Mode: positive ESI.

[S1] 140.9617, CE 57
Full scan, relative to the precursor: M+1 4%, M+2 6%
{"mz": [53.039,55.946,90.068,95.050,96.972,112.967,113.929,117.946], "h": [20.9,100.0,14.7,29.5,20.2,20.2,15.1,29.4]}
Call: Likely inorganic or metal-containing ion. RT 0.9 min.

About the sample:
Mass spectrometer: Thermo Q Exactive HF hybrid Orbitrap
Run type: blank
Study: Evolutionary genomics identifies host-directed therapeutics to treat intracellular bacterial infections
